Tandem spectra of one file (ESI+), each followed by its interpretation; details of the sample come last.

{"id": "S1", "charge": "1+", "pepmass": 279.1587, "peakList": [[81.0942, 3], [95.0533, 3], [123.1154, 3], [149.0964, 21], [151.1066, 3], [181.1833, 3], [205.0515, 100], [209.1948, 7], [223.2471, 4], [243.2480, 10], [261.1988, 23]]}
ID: Composition C16H23O4+; not identified further. This scan alone may not settle the call. Much of the strong signal is not assigned to this ion. RT 9.0 min.

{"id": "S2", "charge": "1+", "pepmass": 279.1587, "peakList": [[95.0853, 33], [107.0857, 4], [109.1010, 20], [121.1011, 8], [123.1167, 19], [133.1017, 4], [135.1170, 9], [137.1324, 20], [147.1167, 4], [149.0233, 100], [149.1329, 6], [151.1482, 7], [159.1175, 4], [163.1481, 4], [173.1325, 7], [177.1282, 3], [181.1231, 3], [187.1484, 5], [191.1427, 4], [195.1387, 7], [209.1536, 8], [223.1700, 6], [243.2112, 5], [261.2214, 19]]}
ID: Ion C16H23O4+, likely [M+H]+ of C16H22O4; structure open. Class: Benzene and substituted derivatives. Estimated probability 0.98. RT 9.0 min.
Ranked candidates for C16H22O4 [M+H]+: 30% Dibutyl phthalate, CCCCOC(=O)c1ccccc1C(=O)OCCCC | 10% Diisobutyl phthalate, CC(C)COC(=O)c1ccccc1C(=O)OCC(C)C | 4% MEHP, CCCCC(CC)COC(=O)c1ccccc1C(=O)O | 56% something else
Annotated peaks: m/z 223.1700 C14H23O2+ (loss of C2O2) | m/z 209.1536 C13H21O2+ (loss of C3H2O2) | m/z 195.1387 C12H19O2+ (loss of C4H4O2) | m/z 187.1484 C14H19+ (loss of C2H4O4) | m/z 173.1325 C13H17+ | m/z 151.1482 C11H19+ | m/z 149.1329 C11H17+ | m/z 149.0233 C8H5O3+ | m/z 147.1167 C11H15+ | m/z 137.1324 C10H17+ | m/z 135.1170 C10H15+ | m/z 123.1167 C9H15+ | m/z 121.1011 C9H13+ | m/z 109.1010 C8H13+ | m/z 95.0853 C7H11+

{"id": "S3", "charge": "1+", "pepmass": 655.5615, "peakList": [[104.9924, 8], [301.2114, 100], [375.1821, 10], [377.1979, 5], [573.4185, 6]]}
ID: Ion formula probably C38H75N2O6+. This scan alone may not settle the call. Estimated probability 0.77. RT 9.0 min.
Annotated peaks: m/z 301.2114 C15H29N2O4+

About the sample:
Organism: Homo sapiens
MS platform: LTQ Velos ETD
Run details: method: LC-MS/MS lipidomics positive mode; material: blood plasma; clinical group: undiagnosed disease network participant (proband or relative)
Title: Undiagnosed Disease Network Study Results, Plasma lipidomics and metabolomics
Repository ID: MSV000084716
